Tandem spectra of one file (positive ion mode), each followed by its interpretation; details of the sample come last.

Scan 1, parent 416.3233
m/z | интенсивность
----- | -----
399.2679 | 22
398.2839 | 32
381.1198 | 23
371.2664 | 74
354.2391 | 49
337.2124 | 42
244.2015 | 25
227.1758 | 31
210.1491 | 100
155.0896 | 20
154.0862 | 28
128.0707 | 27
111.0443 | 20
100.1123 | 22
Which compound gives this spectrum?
Precursor loses C2H7N to 371.2664. Low-mass fragments fit 154.0862 C8H12NO2+, 128.0707 C6H10NO2+, 111.0443 C6H7O2+, 100.1123 C6H14N+. No formula scored well. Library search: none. Retention 3.4 min.

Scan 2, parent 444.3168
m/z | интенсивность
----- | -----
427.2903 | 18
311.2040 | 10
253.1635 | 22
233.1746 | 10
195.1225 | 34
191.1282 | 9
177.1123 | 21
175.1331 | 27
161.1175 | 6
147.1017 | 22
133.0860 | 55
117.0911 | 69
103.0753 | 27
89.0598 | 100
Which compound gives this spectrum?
C20H46NO9+; most likely C20H42O9 as [M+NH4]+. No structure assigned. Class: Organooxygen compounds. Retention 5.5 min.
Annotated peaks: 89.0598: C4H9O2+; 103.0753: C5H11O2+; 117.0911: C6H13O2+; 133.0860: C6H13O3+; 147.1017: C7H15O3+; 161.1175: C8H17O3+; 175.1331: C9H19O3+; 177.1123: C8H17O4+; 191.1282: C9H19O4+; 195.1225: C8H19O5+; 233.1746: C12H25O4+; 427.2903: C20H43O9+

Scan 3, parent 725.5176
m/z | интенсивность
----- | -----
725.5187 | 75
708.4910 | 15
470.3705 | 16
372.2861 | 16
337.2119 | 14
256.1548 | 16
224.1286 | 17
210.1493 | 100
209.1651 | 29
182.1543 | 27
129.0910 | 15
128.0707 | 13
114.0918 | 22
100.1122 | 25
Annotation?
Precursor loses NH3 to 708.4910. Low-mass fragments fit 129.0910 C7H13O2+, 128.0707 C6H10NO2+, 114.0918 C6H12NO+, 100.1122 C6H14N+. No formula scored well. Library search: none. Retention 5.8 min.

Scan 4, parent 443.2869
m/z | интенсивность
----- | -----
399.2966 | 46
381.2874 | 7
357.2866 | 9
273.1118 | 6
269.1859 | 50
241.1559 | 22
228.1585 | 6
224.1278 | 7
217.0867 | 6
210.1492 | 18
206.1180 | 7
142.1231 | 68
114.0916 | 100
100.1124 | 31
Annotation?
Precursor loses CO2 to 399.2966. Low-mass fragments fit 142.1231 C8H16NO+, 114.0916 C6H12NO+, 100.1124 C6H14N+. Tentative formulas, best first: C21H39N4O6+ (85% of fragment height). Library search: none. Retention 3.9 min.

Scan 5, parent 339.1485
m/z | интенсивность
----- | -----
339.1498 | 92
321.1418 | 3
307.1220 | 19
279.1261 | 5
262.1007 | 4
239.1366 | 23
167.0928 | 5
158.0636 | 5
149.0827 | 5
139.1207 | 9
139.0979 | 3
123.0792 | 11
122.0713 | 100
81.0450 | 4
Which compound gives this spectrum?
Tentative composition C15H23N4O3S+. Retention 3.3 min.
Annotated peaks: 81.0450: C4H5N2+; 122.0713: C6H8N3+; 123.0792: C6H9N3+•; 149.0827: C7H9N4+; 158.0636: C7H12NOS+; 167.0928: C7H11N4O+; 307.1220: C14H19N4O2S+; 339.1498: precursor

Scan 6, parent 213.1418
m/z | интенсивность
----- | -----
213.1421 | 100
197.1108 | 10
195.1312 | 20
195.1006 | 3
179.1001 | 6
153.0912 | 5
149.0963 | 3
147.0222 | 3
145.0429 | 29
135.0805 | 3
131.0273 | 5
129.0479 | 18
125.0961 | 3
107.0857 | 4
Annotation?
Precursor loses H2O to 195.1312. Low-mass fragments fit 107.0857 C8H11+. No formula scored well. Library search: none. Retention 5.6 min.

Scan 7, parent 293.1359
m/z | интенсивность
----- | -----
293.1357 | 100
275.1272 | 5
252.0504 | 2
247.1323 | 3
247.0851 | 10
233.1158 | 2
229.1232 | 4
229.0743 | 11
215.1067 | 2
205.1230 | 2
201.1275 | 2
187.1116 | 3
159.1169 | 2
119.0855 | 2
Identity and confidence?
Composition C14H22NaO5+; not identified further. This ion alone may not settle the call. Retention 5.2 min.

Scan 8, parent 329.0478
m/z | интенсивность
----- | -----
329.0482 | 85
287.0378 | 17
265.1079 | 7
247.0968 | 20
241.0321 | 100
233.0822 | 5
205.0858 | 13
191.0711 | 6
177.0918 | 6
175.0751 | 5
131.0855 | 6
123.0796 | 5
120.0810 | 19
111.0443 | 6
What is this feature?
Precursor loses C2H2O to 287.0378. Low-mass fragments fit 120.0810 C8H10N+, 111.0443 C6H7O2+. Commonly read as 120.0810 (phenylalanine immonium), though other structures fit. Tentative formulas, best first: C17H13O5S+ (63% of fragment height). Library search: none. Retention 3.3 min.

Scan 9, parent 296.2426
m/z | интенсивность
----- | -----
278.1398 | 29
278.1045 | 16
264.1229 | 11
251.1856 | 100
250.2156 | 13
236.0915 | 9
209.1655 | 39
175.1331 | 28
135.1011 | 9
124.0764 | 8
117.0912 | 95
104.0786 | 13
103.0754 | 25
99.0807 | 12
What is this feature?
[M+NH4]+ of C14H30O5; best candidate, uncertain: CCOCC(C)OCC(C)OCC(C)OCC(C)O. Class: Organooxygen compounds. This scan alone may not settle the call. Retention 4.7 min.
Chance of each structure for C14H30O5 [M+NH4]+: CCOCC(C)OCC(C)OCC(C)OCC(C)O, p=0.56; 2-[2-[2-(2-ethoxypropoxy)propoxy]propoxy]propan-1-ol, CCOC(C)COC(C)COC(C)COC(C)CO, p=0.05; something else, p=0.39
Annotated peaks: 99.0807: C6H11O+; 103.0754: C5H11O2+; 117.0912: C6H13O2+; 135.1011: C6H15O3+; 251.1856: C12H27O5+

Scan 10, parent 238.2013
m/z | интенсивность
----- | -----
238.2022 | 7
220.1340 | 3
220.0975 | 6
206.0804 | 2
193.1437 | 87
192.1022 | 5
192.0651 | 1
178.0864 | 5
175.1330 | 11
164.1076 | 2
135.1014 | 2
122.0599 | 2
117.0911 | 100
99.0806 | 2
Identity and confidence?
Tentative composition C11H28NO4+. Class: Organooxygen compounds. Retention 3.4 min.
Chance of each structure for C11H24O4 [M+NH4]+: 1-[1-(1-ethoxypropan-2-yloxy)propan-2-yloxy]propan-2-ol, CCOCC(C)OCC(C)OCC(C)O, p=0.13; 3-[3-(3-ethoxypropoxy)propoxy]propan-1-ol, CCOCCCOCCCOCCCO, p=0.05; something else, p=0.82
Annotated peaks: 117.0911: C6H13O2+; 175.1330: C9H19O3+; 193.1437: C9H21O4+; 238.2022: precursor

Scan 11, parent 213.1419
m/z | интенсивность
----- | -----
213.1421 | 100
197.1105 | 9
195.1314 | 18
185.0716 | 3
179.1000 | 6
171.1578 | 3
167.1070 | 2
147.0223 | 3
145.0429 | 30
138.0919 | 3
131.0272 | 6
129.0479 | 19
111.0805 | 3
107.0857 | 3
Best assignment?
Precursor loses H2O to 195.1314. Low-mass fragments fit 107.0857 C8H11+. No formula scored well. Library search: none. Retention 5.5 min.

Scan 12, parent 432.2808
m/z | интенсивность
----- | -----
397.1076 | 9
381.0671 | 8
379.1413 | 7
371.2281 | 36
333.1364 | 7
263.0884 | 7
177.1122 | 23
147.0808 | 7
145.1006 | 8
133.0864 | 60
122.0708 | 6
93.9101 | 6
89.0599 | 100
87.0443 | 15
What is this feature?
[M+NH4]+ of C18H38O10, probably Nonaethylene glycol, OCCOCCOCCOCCOCCOCCOCCOCCOCCO. Class: Organooxygen compounds. Retention 3.5 min.
Chance of each structure for C18H38O10 [M+NH4]+: Nonaethylene glycol, OCCOCCOCCOCCOCCOCCOCCOCCOCCO, p=0.83; something else, p=0.17
Annotated peaks: 87.0443: C4H7O2+; 89.0599: C4H9O2+ (*CCOCCO); 133.0864: C6H13O3+ (*CCOCCOCCO); 145.1006: C11H13+; 147.0808: C10H11O+; 177.1122: C8H17O4+ (*CCOCCOCCOCCO); 371.2281: C16H35O9+ (*OCCOCCOCCOCCOCCOCCOCCOCCO)

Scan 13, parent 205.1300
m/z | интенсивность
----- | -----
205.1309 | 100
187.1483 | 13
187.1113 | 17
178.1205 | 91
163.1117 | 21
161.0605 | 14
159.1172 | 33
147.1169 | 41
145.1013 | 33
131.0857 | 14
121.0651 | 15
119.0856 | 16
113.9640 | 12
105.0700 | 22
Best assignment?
Tentative composition C10H18N2NaO+. Retention 6.0 min.

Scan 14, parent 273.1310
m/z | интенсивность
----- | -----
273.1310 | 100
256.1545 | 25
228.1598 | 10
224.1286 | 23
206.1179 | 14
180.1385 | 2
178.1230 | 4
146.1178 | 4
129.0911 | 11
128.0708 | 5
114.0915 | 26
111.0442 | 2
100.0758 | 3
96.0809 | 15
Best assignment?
Tentative composition C11H22NaO6+. This scan alone may not settle the call. Some main peaks are unassigned, so the spectrum may be mixed. Retention 4.1 min.

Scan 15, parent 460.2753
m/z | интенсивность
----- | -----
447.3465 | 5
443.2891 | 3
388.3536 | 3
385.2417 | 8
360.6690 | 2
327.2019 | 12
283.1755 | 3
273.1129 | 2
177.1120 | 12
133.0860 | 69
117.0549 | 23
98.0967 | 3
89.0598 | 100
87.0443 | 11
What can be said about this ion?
C19H42NO11+; most likely C19H38O11 as [M+NH4]+. No structure assigned. Retention 4.6 min.
Chance of each structure for C19H38O11 [M+NH4]+: O=C(O)CCOCCOCCOCCOCCOCCOCCOCCOCCO, p=0.48; COC(=O)COCCOCCOCCOCCOCCOCCOCCOCCO, p=0.13; something else, p=0.39
Annotated peaks: 87.0443: C4H7O2+; 89.0598: C4H9O2+; 117.0549: C5H9O3+; 133.0860: C6H13O3+; 177.1120: C8H17O4+; 327.2019: C14H31O8+

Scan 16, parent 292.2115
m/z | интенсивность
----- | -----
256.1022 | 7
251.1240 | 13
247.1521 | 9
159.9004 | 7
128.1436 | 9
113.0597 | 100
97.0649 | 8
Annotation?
C14H30NO5+; most likely C14H26O5 as [M+NH4]+. No structure assigned. Retention 5.9 min.
Annotated peaks: 97.0649: C6H9O+; 113.0597: C6H9O2+

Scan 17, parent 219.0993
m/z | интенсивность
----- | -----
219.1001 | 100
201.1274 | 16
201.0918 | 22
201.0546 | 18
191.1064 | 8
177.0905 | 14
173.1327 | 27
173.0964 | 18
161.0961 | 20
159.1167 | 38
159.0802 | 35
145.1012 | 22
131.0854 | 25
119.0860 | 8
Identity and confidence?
C11H16NaO3+; most likely C11H16O3 as [M+Na]+. No structure assigned. Retention 5.5 min.
Annotated peaks: 119.0860: C9H11+; 131.0854: C10H11+; 145.1012: C11H13+; 159.0802: C11H11O+; 161.0961: C11H13O+; 177.0905: C11H13O2+; 219.1001: precursor

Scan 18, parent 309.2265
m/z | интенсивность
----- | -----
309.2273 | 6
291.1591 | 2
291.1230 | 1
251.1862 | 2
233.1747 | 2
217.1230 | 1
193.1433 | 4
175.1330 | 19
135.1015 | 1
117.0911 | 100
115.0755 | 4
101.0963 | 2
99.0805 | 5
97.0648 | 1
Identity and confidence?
[M+H]+ of C15H32O6; a weak lead is PPG (5), CC(O)COC(C)COC(C)COC(C)COC(C)CO or something close to it. Class: Organooxygen compounds. Retention 5.5 min.
Chance of each structure for C15H32O6 [M+H]+: PPG (5), CC(O)COC(C)COC(C)COC(C)COC(C)CO, p=0.20; OCCCOCCCOCCCOCCCOCCCO, p=0.10; CC(O)COCC(C)OC(C)COCC(C)OC(C)CO, p=0.08; CC(O)COC(C)COCC(C)OCC(C)OCC(C)O, p=0.05; CC(O)COCC(C)OCC(C)OCC(C)OCC(C)O (in silico), p=0.03; something else, p=0.54
Annotated peaks: 99.0805: C6H11O+; 117.0911: C6H13O2+; 175.1330: C9H19O3+; 193.1433: C9H21O4+; 309.2273: precursor

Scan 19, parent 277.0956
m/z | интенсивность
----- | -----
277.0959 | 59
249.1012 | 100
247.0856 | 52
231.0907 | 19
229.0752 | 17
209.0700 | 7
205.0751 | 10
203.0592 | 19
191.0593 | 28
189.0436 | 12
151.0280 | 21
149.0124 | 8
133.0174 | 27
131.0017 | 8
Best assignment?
Reads as calcium adduct ion (CaC10H21O6+). Retention 3.4 min.

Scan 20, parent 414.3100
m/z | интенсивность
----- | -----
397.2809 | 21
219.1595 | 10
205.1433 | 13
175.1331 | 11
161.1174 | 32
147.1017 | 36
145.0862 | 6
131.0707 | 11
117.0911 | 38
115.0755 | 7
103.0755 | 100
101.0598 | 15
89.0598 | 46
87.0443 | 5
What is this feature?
Low-mass fragments fit 161.1174 C8H17O3+, 147.1017 C7H15O3+, 145.0862 C7H13O3+, 131.0707 C6H11O3+, 117.0911 C6H13O2+, 115.0755 C6H11O2+, 103.0755 C5H11O2+, 101.0598 C5H9O2+, 89.0598 C4H9O2+, 87.0443 C4H7O2+. Commonly read as 89.0598 (polyethylene glycol unit), though other structures fit. Tentative formulas, best first: C25H40N3O2+ (44% of fragment height). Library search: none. Retention 5.8 min.

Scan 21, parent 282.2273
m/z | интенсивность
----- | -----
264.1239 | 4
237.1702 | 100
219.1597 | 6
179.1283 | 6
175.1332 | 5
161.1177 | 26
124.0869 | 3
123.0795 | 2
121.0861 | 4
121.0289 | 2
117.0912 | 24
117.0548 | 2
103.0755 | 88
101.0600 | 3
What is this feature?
C13H32NO5+; most likely C13H28O5 as [M+NH4]+. No structure assigned. Retention 3.9 min.
Annotated peaks: 103.0755: C5H11O2+; 117.0912: C6H13O2+; 121.0861: C5H13O3+; 179.1283: C8H19O4+; 219.1597: C11H23O4+; 237.1702: C11H25O5+

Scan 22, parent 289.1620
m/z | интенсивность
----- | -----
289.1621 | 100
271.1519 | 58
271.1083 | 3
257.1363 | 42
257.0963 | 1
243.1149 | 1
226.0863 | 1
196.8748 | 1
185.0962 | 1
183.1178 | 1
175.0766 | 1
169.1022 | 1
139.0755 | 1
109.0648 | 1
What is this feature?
[M+Na]+ of C12H26O6; a weak lead is 2,5,8,11,14,17-Hexaoxaoctadecane, COCCOCCOCCOCCOCCOC or something close to it. This ion alone may not settle the call. Retention 4.1 min.
Annotated peaks: 257.1363: C11H22NaO5+; 271.1519: C12H24NaO5+; 289.1621: precursor

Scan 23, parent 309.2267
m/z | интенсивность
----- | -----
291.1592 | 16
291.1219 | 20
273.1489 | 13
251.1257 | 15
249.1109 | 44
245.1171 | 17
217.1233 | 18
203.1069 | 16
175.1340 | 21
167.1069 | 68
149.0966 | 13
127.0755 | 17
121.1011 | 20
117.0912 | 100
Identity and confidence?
C15H33O6+; most likely C15H32O6 as [M+H]+. No structure assigned. This scan alone may not settle the call. Retention 5.6 min.
Chance of each structure for C15H32O6 [M+H]+: PPG (5), CC(O)COC(C)COC(C)COC(C)COC(C)CO, p=0.07; OCCCOCCCOCCCOCCCOCCCO, p=0.04; something else, p=0.89
Annotated peaks: 117.0912: C6H13O2+; 121.1011: C9H13+; 127.0755: C7H11O2+; 149.0966: C10H13O+; 167.1069: C10H15O2+

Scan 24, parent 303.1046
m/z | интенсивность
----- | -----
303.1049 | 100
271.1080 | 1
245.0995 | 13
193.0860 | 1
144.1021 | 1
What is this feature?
Tentative composition C11H20NaO8+. Retention 3.3 min.
Annotated peaks: 245.0995: C9H18NaO6+; 303.1049: precursor

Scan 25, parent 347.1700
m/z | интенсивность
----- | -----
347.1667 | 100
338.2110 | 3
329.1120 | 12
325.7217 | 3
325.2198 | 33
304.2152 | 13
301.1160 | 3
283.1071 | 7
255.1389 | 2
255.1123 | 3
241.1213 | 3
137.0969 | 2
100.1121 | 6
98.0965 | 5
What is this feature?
Low-mass fragments fit 100.1121 C6H14N+, 98.0965 C6H12N+. No formula scored well. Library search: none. Retention 4.3 min.

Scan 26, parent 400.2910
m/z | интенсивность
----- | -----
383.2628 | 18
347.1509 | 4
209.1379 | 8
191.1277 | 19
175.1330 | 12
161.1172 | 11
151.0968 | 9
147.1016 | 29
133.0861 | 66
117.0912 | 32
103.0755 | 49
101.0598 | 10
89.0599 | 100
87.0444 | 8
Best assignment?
C18H42NO8+; most likely C18H38O8 as [M+NH4]+. No structure assigned. Class: Organooxygen compounds. Retention 5.3 min.
Annotated peaks: 87.0444: C4H7O2+; 89.0599: C4H9O2+; 101.0598: C5H9O2+; 103.0755: C5H11O2+; 117.0912: C6H13O2+; 133.0861: C6H13O3+; 147.1016: C7H15O3+; 151.0968: C6H15O4+; 161.1172: C8H17O3+; 175.1330: C9H19O3+; 191.1277: C9H19O4+; 209.1379: C9H21O5+; 383.2628: C18H39O8+

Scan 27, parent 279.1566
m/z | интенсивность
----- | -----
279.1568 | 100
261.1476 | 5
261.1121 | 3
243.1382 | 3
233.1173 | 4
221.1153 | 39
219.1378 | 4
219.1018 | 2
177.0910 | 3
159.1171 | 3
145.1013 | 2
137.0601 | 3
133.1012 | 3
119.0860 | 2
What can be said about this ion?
Tentative composition C14H24NaO4+. Retention 5.9 min.
Annotated peaks: 119.0860: C9H11+; 133.1012: C10H13+; 137.0601: C8H9O2+; 145.1013: C11H13+; 159.1171: C12H15+; 177.0910: C11H13O2+; 219.1378: C14H19O2+; 221.1153: C11H18NaO3+; 279.1568: precursor

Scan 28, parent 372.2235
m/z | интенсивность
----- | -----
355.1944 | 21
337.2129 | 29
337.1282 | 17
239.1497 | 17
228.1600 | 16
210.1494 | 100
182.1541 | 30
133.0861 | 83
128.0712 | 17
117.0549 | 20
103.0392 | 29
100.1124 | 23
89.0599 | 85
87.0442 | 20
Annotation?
Tentative composition C15H34NO9+. Retention 3.8 min.
Annotated peaks: 87.0442: C4H7O2+; 89.0599: C4H9O2+; 103.0392: C4H7O3+; 117.0549: C5H9O3+; 133.0861: C6H13O3+; 182.1541: C11H20NO+; 210.1494: C12H20NO2+; 228.1600: C12H22NO3+; 239.1497: C10H23O6+

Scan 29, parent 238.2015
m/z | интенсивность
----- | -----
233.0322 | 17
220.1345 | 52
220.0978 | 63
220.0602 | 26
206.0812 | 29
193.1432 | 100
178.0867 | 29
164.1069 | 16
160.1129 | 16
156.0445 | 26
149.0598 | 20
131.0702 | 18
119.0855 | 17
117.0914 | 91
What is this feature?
Tentative composition C11H28NO4+. Retention 3.6 min.

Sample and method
Organism or sample type: Pseudo-nitzschia delicatissima
MS platform: Q-Exactive
Study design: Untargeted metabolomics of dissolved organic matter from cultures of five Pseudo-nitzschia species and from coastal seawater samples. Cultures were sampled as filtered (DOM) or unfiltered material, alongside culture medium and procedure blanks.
Material: culture dissolved organic matter
Extract: filtered (DOM)
Dataset: Pseudonitzschia Metabolomes
Keywords: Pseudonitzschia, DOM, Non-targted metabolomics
